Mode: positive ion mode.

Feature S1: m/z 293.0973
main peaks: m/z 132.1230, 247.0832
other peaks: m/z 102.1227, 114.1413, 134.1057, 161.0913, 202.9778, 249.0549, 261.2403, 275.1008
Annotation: Ion formula probably C10H17N2O8+. Another ion of the same compound would help confirm this. Some main peaks are unassigned, so the spectrum may be mixed. tR 3.9 min.

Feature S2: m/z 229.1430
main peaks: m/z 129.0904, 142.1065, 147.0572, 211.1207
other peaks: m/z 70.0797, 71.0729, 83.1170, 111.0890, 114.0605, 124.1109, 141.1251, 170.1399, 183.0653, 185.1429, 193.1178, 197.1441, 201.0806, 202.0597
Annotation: Ion formula probably C12H21O4+. A better scan would help confirm this. Some main peaks are unassigned, so the spectrum may be mixed. tR 3.9 min.

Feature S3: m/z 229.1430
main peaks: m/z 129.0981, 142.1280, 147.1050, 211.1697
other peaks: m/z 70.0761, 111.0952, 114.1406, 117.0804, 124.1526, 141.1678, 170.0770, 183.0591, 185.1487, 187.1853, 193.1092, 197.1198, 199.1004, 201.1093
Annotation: Ion formula probably C12H21O4+. A better scan would help confirm this. Some main peaks are unassigned, so the spectrum may be mixed. tR 3.9 min.

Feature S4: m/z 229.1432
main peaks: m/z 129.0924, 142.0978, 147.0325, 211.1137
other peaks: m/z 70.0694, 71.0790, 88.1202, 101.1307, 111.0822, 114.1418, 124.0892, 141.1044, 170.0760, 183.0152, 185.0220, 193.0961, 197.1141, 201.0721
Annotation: Ion formula probably C12H21O4+. A better scan would help confirm this. Some main peaks are unassigned, so the spectrum may be mixed. tR 3.8 min.

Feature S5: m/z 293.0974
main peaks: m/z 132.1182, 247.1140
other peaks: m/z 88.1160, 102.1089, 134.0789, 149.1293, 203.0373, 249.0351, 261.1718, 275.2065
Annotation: Likely metal adduct ion. A better scan would help confirm this. Confidence 0.81. tR 3.9 min.

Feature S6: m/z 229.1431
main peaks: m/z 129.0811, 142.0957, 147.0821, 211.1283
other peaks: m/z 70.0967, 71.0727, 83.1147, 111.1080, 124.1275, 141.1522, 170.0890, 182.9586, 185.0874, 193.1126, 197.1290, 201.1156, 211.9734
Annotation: Ion formula probably C12H21O4+. A better scan would help confirm this. Some main peaks are unassigned, so the spectrum may be mixed. tR 3.9 min.

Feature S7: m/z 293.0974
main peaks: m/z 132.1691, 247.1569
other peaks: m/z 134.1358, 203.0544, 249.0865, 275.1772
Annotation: Likely metal adduct ion. A better scan would help confirm this. Confidence 0.80. tR 3.9 min.

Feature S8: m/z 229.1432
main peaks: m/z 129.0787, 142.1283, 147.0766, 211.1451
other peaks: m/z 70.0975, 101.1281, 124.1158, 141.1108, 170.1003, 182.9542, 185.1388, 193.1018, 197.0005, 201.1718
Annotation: Ion formula probably C12H21O4+. A better scan would help confirm this. Some main peaks are unassigned, so the spectrum may be mixed. tR 3.9 min.

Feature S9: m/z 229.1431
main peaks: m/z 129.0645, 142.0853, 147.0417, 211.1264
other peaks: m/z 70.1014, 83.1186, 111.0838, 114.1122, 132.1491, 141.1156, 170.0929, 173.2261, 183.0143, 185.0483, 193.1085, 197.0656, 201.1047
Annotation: Ion formula probably C12H21O4+. A better scan would help confirm this. Some main peaks are unassigned, so the spectrum may be mixed. tR 4.0 min.

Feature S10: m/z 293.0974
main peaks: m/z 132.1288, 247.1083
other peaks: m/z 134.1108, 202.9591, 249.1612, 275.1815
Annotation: Likely metal adduct ion. A better scan would help confirm this. Confidence 0.81. tR 3.8 min.

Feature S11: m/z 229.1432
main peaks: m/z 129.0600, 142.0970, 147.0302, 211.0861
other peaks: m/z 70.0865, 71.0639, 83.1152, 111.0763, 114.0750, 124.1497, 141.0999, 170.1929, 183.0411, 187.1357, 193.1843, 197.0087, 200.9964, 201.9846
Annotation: Ion formula probably C12H21O4+. A better scan would help confirm this. Some main peaks are unassigned, so the spectrum may be mixed. tR 3.8 min.

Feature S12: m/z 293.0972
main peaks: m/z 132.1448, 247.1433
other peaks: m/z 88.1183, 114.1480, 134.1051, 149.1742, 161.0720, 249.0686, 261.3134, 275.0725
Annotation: Ion formula probably C10H17N2O8+. Another ion of the same compound would help confirm this. Some main peaks are unassigned, so the spectrum may be mixed. tR 3.9 min.

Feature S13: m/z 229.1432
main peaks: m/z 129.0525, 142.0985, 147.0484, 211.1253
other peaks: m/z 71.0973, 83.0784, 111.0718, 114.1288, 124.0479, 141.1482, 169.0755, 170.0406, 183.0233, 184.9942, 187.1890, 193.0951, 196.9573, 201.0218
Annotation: Ion formula probably C12H21O4+. A better scan would help confirm this. Some main peaks are unassigned, so the spectrum may be mixed. tR 3.9 min.

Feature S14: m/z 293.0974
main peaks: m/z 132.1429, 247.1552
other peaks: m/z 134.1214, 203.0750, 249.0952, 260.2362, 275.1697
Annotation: Ion formula probably C10H17N2O8+. Another ion of the same compound would help confirm this. Some main peaks are unassigned, so the spectrum may be mixed. tR 4.0 min.

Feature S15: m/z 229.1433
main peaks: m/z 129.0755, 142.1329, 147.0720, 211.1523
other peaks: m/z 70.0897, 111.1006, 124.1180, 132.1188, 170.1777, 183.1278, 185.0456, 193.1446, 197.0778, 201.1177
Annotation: Ion formula probably C12H21O4+. A better scan would help confirm this. Some main peaks are unassigned, so the spectrum may be mixed. tR 3.9 min.

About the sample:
Sample origin: Homo sapiens
Mass spectrometer: LTQ Orbitrap Velos (Thermo Scientific)
Study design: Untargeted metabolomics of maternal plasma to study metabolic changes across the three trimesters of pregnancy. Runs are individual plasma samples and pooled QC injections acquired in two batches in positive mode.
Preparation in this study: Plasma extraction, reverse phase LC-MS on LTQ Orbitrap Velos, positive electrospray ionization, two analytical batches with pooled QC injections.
Material: maternal plasma
Study: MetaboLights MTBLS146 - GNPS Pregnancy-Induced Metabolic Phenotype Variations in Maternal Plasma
Keywords: Homo sapiens
Accession: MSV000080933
